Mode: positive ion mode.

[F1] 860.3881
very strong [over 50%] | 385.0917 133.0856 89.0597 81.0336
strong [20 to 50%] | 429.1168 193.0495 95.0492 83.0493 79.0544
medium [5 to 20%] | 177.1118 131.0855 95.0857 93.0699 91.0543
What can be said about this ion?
Ion C40H62NO19+, likely [M+NH4]+ of C40H58O19; structure open. Elutes at 4.8 min.
Peak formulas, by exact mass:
- 79.0544 C6H7+
- 81.0336 C5H5O+
- 83.0493 C5H7O+
- 89.0597 C4H9O2+
- 91.0543 C7H7+
- 93.0699 C7H9+
- 95.0492 C6H7O+
- 95.0857 C7H11+
- 131.0855 C10H11+
- 177.1118 C8H17O4+
- 193.0495 C10H9O4+
- 385.0917 C20H17O8+
- 429.1168 C22H21O9+

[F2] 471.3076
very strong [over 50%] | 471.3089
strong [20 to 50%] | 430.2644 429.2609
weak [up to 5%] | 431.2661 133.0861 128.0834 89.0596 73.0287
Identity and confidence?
Tentative composition C24H43N2O7+. This scan alone may not settle the call. Elutes at 4.6 min.
Peak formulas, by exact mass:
- 429.2609 C21H37N2O7+ loss of C3H6
- 471.3089 precursor

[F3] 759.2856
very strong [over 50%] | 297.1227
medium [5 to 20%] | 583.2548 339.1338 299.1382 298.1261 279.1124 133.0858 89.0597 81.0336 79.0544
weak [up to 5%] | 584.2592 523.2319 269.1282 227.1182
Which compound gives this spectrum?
Ion C39H43N4O12+, likely [M+H]+ of C39H42N4O12; structure open. Class: Tetrapyrroles and derivatives. Elutes at 4.6 min.
Peak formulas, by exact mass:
- 79.0544 C6H7+
- 81.0336 C5H5O+
- 89.0597 C4H9O2+
- 227.1182 C14H15N2O+
- 269.1282 C16H17N2O2+
- 279.1124 C17H15N2O2+
- 297.1227 C17H17N2O3+
- 299.1382 C17H19N2O3+
- 339.1338 C19H19N2O4+
- 523.2319 C30H35O8+
- 583.2548 C33H35N4O6+ loss of C6H8O6

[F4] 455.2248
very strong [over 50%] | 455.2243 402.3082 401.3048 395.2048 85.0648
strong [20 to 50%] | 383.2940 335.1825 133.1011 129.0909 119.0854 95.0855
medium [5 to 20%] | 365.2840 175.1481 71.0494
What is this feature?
Ion C21H36NaO9+, likely [M+Na]+ of C21H36O9; structure open. Elutes at 4.7 min.
Peak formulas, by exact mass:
- 71.0494 C4H7O+
- 85.0648 C5H9O+
- 95.0855 C7H11+
- 119.0854 C9H11+
- 129.0909 C7H13O2+
- 175.1481 C13H19+
- 335.1825 C17H28NaO5+ loss of C4H8O4
- 395.2048 C19H32NaO7+ loss of C2H4O2
- 455.2243 precursor

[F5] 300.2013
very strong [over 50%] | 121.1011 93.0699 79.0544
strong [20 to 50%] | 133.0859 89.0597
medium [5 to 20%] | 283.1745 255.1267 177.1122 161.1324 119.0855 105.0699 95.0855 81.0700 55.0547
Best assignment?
[M+NH4]+ of C12H26O7; best candidate, uncertain: Hexaethylene glycol, OCCOCCOCCOCCOCCOCCO. This scan alone may not settle the call. Elutes at 4.8 min.
Chance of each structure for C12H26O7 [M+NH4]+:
- Hexaethylene glycol, OCCOCCOCCOCCOCCOCCO, p=54%
- not listed, p=46%
Peak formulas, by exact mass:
- 55.0547 C4H7+
- 79.0544 C6H7+
- 81.0700 C6H9+
- 89.0597 C4H9O2+
- 93.0699 C7H9+
- 95.0855 C7H11+
- 105.0699 C8H9+ loss of C4H21NO7
- 119.0855 C9H11+ loss of C3H19NO7
- 121.1011 C9H13+ loss of C3H17NO7
- 283.1745 C12H27O7+ loss of NH3

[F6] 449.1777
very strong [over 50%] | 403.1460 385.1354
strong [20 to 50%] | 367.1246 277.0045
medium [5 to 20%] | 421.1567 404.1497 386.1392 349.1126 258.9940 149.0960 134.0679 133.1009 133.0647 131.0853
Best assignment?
Low-mass fragments fit 149.0960 C10H13O+, 131.0853 C10H11+. No confident formula. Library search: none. Elutes at 4.8 min.

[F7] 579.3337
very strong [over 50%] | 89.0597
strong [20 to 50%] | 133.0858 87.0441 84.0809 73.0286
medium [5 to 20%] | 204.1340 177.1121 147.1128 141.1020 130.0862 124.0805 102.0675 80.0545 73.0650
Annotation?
Low-mass fragments fit 147.1128 C6H15N2O2+, 141.1020 C7H13N2O+, 130.0862 C6H12NO2+, 89.0597 C4H9O2+, 87.0441 C4H7O2+, 84.0809 C5H10N+, 73.0650 C4H9O+, 73.0286 C3H5O2+. Commonly read as 89.0597 (polyethylene glycol unit), 84.0809 (lysine or pipecolate immonium), though other structures fit. No confident formula. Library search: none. Elutes at 4.6 min.

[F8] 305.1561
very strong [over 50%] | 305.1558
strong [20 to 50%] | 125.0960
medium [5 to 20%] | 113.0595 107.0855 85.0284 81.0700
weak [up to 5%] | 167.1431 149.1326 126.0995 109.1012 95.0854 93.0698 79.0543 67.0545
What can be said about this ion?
Tentatively Hexaethylene glycol, OCCOCCOCCOCCOCCOCCO or a related isomer (C12H26O7, [M+Na]+). This ion alone may not settle the call. Elutes at 4.7 min.
Peak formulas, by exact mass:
- 67.0545 C5H7+
- 79.0543 C6H7+
- 81.0700 C6H9+
- 85.0284 C4H5O2+
- 93.0698 C7H9+
- 95.0854 C7H11+
- 107.0855 C8H11+ loss of C4H15NaO7
- 109.1012 C8H13+ loss of C4H13NaO7
- 113.0595 C6H9O2+ loss of C6H17NaO5
- 125.0960 C8H13O+ loss of C4H13NaO6
- 149.1326 C11H17+ loss of CH9NaO7
- 167.1431 C11H19O+ loss of CH7NaO6
- 305.1558 precursor

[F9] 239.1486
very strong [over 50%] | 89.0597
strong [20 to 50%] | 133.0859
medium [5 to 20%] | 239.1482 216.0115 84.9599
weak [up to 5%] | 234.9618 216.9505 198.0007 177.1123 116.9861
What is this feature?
[M+H]+ of C10H22O6, probably pentaethylene glycol, OCCOCCOCCOCCOCCO. Class: Organooxygen compounds. Elutes at 4.7 min.
Chance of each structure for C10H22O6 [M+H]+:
- pentaethylene glycol, OCCOCCOCCOCCOCCO, p=86%
- not listed, p=14%
Peak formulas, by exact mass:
- 89.0597 C4H9O2+ (*CCOCCO)
- 239.1482 precursor

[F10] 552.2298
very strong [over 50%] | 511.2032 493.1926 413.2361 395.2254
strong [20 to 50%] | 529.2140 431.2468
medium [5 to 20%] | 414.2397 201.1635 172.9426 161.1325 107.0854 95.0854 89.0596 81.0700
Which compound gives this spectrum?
Low-mass fragments fit 161.1325 C12H17+, 107.0854 C8H11+, 95.0854 C7H11+, 89.0596 C4H9O2+, 81.0700 C6H9+. Commonly read as 89.0596 (polyethylene glycol unit), though other structures fit. No confident formula. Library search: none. Elutes at 4.7 min.

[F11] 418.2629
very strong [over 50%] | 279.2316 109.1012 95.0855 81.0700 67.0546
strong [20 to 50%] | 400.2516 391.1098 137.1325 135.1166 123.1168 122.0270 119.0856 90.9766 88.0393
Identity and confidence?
Ion C21H40NO5S+, likely [M+H]+ of C21H39NO5S; structure open. Elutes at 4.7 min.
Chance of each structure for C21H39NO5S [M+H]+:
- CCCCCC(O)C(CC=CCCCCCCCC(=O)O)SCC(N)C(=O)O (in silico), p=12%
- not listed, p=88%
Peak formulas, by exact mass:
- 67.0546 C5H7+
- 81.0700 C6H9+
- 88.0393 C3H6NO2+
- 95.0855 C7H11+
- 109.1012 C8H13+
- 119.0856 C9H11+
- 122.0270 C3H8NO2S+
- 123.1168 C9H15+
- 135.1166 C10H15+
- 137.1325 C10H17+
- 279.2316 C18H31O2+ loss of C3H9NO3S
- 400.2516 C21H38NO4S+ loss of H2O

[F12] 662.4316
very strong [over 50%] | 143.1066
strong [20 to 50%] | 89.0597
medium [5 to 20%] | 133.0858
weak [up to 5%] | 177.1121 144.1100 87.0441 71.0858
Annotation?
[M+NH4]+ of C30H60O14, probably CCCCCC(=O)OCCOCCOCCOCCOCCOCCOCCOCCOCCOCCOCCOCCO. Class: Fatty Acyls. Elutes at 4.6 min.
Chance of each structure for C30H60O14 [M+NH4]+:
- CCCCCC(=O)OCCOCCOCCOCCOCCOCCOCCOCCOCCOCCOCCOCCO, p=74%
- not listed, p=26%
Peak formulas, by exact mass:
- 89.0597 C4H9O2+ (*CCOCCO)
- 143.1066 C8H15O2+ (*CCOC(=O)CCCCC)

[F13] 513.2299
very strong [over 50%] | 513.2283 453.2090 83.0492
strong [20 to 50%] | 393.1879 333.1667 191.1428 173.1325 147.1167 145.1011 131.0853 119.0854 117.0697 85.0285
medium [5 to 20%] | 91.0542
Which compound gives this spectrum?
Ion C23H38NaO11+, likely [M+Na]+ of C23H38O11; structure open. This ion alone may not settle the call. Elutes at 4.6 min.
Peak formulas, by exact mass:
- 83.0492 C5H7O+
- 85.0285 C4H5O2+
- 91.0542 C7H7+
- 117.0697 C9H9+
- 119.0854 C9H11+
- 131.0853 C10H11+
- 145.1011 C11H13+
- 147.1167 C11H15+
- 173.1325 C13H17+
- 191.1428 C13H19O+
- 333.1667 C17H26NaO5+ loss of C6H12O6
- 393.1879 C19H30NaO7+ loss of C4H8O4
- 453.2090 C21H34NaO9+ loss of C2H4O2
- 513.2283 precursor

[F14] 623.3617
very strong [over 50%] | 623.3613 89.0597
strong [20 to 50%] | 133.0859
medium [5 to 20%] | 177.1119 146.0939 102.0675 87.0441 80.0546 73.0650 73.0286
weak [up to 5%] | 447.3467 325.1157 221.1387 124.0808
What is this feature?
[M+Na]+ of C28H56O13; best candidate, uncertain: CCCCCC(=O)OCCOCCOCCOCCOCCOCCOCCOCCOCCOCCOCCO. This ion alone may not settle the call. Elutes at 4.6 min.
Peak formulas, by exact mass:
- 73.0286 C3H5O2+
- 73.0650 C4H9O+
- 87.0441 C4H7O2+
- 89.0597 C4H9O2+
- 177.1119 C8H17O4+
- 221.1387 C10H21O5+
- 623.3613 precursor

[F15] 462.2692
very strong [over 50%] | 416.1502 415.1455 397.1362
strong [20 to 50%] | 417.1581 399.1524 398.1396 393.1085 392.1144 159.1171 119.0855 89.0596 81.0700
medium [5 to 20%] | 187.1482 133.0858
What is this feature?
Tentative composition C22H40NO9+. This ion alone may not settle the call. Much of the strong signal is not assigned to this ion. Elutes at 4.7 min.

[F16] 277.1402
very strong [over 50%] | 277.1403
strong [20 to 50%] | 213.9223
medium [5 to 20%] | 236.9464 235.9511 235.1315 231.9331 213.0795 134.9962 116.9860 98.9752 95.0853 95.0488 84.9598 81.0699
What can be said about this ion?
Composition C14H22NaO4+; not identified further. This scan alone may not settle the call. Elutes at 4.7 min.

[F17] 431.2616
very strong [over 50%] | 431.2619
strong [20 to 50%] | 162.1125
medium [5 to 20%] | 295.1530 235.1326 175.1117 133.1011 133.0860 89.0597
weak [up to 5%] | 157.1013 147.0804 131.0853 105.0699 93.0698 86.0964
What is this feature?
Tentative composition C20H40NaO8+. This ion alone may not settle the call. Elutes at 4.6 min.
Peak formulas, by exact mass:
- 89.0597 C4H9O2+
- 93.0698 C7H9+
- 105.0699 C8H9+
- 131.0853 C10H11+
- 147.0804 C10H11O+
- 157.1013 C12H13+
- 175.1117 C12H15O+
- 235.1326 C14H19O3+ loss of C6H21NaO5
- 431.2619 precursor

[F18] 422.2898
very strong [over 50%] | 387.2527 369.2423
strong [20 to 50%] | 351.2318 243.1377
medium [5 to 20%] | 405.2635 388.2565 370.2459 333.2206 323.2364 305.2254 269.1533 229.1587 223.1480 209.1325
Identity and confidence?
Tentatively 3a-7,12-diketo-cholanic-acid, CC(CCC(=O)O)C1CCC2C3C(=O)CC4CC(O)CCC4(C)C3CC(=O)C12C or a related isomer (C24H36O5, [M+NH4]+). Class: Steroids and steroid derivatives. Elutes at 4.6 min.
Chance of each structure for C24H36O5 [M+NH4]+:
- 3a-7,12-diketo-cholanic-acid, CC(CCC(=O)O)C1CCC2C3C(=O)CC4CC(O)CCC4(C)C3CC(=O)C12C, p=46%
- not listed, p=54%
Peak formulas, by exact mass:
- 209.1325 C16H17+
- 223.1480 C17H19+ loss of C7H21NO5
- 229.1587 C16H21O+ loss of C8H19NO4
- 305.2254 C23H29+ loss of CH11NO5
- 323.2364 C23H31O+ loss of CH9NO4
- 333.2206 C24H29O+ loss of H11NO4
- 351.2318 C24H31O2+ loss of H9NO3
- 369.2423 C24H33O3+ loss of 2 H2O + NH3
- 387.2527 C24H35O4+ loss of H2O + NH3
- 405.2635 C24H37O5+ loss of NH3

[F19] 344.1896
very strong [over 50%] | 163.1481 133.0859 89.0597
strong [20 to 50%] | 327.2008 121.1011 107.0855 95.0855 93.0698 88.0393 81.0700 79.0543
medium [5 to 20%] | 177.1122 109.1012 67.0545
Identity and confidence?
Tentative composition C17H30NO4S+. Elutes at 4.8 min.
Peak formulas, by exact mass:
- 67.0545 C5H7+
- 79.0543 C6H7+
- 81.0700 C6H9+
- 88.0393 C3H6NO2+
- 93.0698 C7H9+
- 95.0855 C7H11+
- 107.0855 C8H11+
- 109.1012 C8H13+
- 121.1011 C9H13+
- 163.1481 C12H19+ loss of C5H11NO4S

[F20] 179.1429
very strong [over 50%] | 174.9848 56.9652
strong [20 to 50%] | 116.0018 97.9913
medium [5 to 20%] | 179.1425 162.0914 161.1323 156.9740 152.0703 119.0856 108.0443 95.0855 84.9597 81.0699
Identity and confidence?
Composition C12H19O+; not identified further. This scan alone may not settle the call. Much of the strong signal is not assigned to this ion. Elutes at 4.7 min.

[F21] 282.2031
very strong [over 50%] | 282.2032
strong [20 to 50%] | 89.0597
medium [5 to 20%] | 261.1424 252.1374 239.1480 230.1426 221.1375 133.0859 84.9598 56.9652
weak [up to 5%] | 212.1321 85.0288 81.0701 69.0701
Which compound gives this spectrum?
Low-mass fragments fit 89.0597 C4H9O2+, 81.0701 C6H9+, 69.0701 C5H9+. Commonly read as 89.0597 (polyethylene glycol unit), though other structures fit. No confident formula. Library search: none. Elutes at 4.8 min.

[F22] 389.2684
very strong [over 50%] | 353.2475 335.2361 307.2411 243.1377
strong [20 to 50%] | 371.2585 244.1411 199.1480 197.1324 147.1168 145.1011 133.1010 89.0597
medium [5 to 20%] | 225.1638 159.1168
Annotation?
[M+H-H2O]+ of C24H38O5, probably 3-alpha-7-beta-12-keto, CC(CCC(=O)O)C1CCC2C3C(O)CC4CC(O)CCC4(C)C3CC(=O)C12C. Class: Steroids and steroid derivatives. Elutes at 4.6 min.
Chance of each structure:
- 3-alpha-7-beta-12-keto, CC(CCC(=O)O)C1CCC2C3C(O)CC4CC(O)CCC4(C)C3CC(=O)C12C as [M+H-H2O]+, p=70%
- 3alpha-Hydroxy-12-oxo-5beta-chol-8(14)-en-24-oic Acid, CC(CCC(=O)O)C1CCC2=C3CCC4CC(O)CCC4(C)C3CC(=O)C21C as [M+H]+, p=9%
- not listed, p=21%
Peak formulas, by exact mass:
- 145.1011 C11H13+
- 147.1168 C11H15+
- 159.1168 C12H15+
- 197.1324 C15H17+ loss of C9H20O4
- 199.1480 C15H19+ loss of C9H18O4
- 225.1638 C17H21+ loss of C7H16O4
- 243.1377 C16H19O2+ loss of C8H18O2
- 307.2411 C23H31+ loss of CH6O4
- 335.2361 C24H31O+ loss of 3 H2O
- 353.2475 C24H33O2+ loss of 2 H2O
- 371.2585 C24H35O3+ loss of H2O

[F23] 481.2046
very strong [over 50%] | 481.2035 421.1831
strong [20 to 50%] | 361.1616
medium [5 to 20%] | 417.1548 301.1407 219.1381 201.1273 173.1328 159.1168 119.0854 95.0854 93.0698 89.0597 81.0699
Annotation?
Ion C22H34NaO10+, likely [M+Na]+ of C22H34O10; structure open. Elutes at 4.8 min.
Peak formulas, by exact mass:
- 81.0699 C6H9+
- 89.0597 C4H9O2+
- 93.0698 C7H9+
- 95.0854 C7H11+
- 119.0854 C9H11+
- 159.1168 C12H15+
- 173.1328 C13H17+
- 201.1273 C14H17O+
- 219.1381 C14H19O2+
- 301.1407 C16H22NaO4+ loss of C6H12O6
- 361.1616 C18H26NaO6+ loss of C4H8O4
- 421.1831 C20H30NaO8+ loss of C2H4O2
- 481.2035 precursor

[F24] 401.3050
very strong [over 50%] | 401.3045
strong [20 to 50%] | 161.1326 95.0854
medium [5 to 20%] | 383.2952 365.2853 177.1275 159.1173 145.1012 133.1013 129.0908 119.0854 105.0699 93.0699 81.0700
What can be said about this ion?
Mass differences fit H2O to 383.2952, 2 H2O to 365.2853. Low-mass fragments fit 161.1326 C12H17+, 159.1173 C12H15+, 145.1012 C11H13+, 129.0908 C7H13O2+, 119.0854 C9H11+, 105.0699 C8H9+, 95.0854 C7H11+, 93.0699 C7H9+, 81.0700 C6H9+. No confident formula. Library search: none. Elutes at 4.8 min.

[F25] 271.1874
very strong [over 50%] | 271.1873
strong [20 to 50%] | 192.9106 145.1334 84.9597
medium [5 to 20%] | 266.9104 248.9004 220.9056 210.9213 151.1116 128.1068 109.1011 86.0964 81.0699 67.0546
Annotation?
Low-mass fragments fit 86.0964 C5H12N+, 67.0546 C5H7+. Commonly read as 86.0964 (leucine or isoleucine immonium), though other structures fit. No confident formula. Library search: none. Elutes at 4.6 min.

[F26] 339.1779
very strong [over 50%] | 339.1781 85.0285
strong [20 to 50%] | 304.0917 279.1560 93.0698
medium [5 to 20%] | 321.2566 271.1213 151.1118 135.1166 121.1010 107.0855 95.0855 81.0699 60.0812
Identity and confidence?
Ion C16H28NaO6+, likely [M+Na]+ of C16H28O6; structure open. This scan alone may not settle the call. Elutes at 4.6 min.
Peak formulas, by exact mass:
- 81.0699 C6H9+
- 85.0285 C4H5O2+
- 93.0698 C7H9+
- 95.0855 C7H11+
- 107.0855 C8H11+
- 121.1010 C9H13+
- 135.1166 C10H15+
- 151.1118 C10H15O+ loss of C6H13NaO5
- 279.1560 C14H24NaO4+ loss of C2H4O2
- 339.1781 precursor

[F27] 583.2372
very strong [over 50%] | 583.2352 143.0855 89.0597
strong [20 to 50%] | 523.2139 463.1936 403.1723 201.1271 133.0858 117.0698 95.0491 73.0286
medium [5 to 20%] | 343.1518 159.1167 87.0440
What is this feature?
Tentative composition C26H40NaO13+. This scan alone may not settle the call. Elutes at 4.7 min.
Peak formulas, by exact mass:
- 73.0286 C3H5O2+
- 87.0440 C4H7O2+
- 89.0597 C4H9O2+
- 95.0491 C6H7O+
- 117.0698 C9H9+
- 143.0855 C11H11+
- 159.1167 C12H15+
- 201.1271 C14H17O+
- 343.1518 C18H24NaO5+
- 403.1723 C20H28NaO7+ loss of C6H12O6
- 463.1936 C22H32NaO9+ loss of C4H8O4
- 523.2139 C24H36NaO11+ loss of C2H4O2
- 583.2352 precursor

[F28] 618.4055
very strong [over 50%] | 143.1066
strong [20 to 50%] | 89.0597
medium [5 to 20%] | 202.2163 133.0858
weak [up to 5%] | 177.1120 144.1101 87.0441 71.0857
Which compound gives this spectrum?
[M+NH4]+ of C28H56O13, probably CCCCCC(=O)OCCOCCOCCOCCOCCOCCOCCOCCOCCOCCOCCO. Elutes at 4.6 min.
Chance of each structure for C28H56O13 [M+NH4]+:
- CCCCCC(=O)OCCOCCOCCOCCOCCOCCOCCOCCOCCOCCOCCO, p=72%
- CCC(C)(C)C(=O)OCCOCCOCCOCCOCCOCCOCCOCCOCCOCCOCCO, p=3%
- not listed, p=25%
Peak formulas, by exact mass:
- 87.0441 C4H7O2+
- 89.0597 C4H9O2+ (*CCOCCO)
- 143.1066 C8H15O2+ (*CCOC(=O)CCCCC)
- 202.2163 C12H28NO+

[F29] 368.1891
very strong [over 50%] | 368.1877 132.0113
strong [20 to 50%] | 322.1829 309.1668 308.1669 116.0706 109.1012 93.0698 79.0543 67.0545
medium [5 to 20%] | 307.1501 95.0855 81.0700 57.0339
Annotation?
Ion C19H30NO4S+, likely [M+H]+ of C19H29NO4S; structure open. Elutes at 4.7 min.
Peak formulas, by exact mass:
- 57.0339 C3H5O+
- 67.0545 C5H7+
- 79.0543 C6H7+
- 81.0700 C6H9+
- 93.0698 C7H9+
- 95.0855 C7H11+
- 109.1012 C8H13+
- 116.0706 C5H10NO2+
- 132.0113 C4H6NO2S+
- 308.1669 C17H26NO2S+ loss of C2H4O2
- 322.1829 C18H28NO2S+ loss of CH2O2
- 368.1877 precursor

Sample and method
Species: Homo sapiens
Acquired on: Q Exactive
Study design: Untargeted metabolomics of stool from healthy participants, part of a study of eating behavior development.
Material: stool
Clinical group: healthy
Extract: ethanol-water (9:1)
Method: C18 RP-UHPLC, Q Exactive, positive mode
Title: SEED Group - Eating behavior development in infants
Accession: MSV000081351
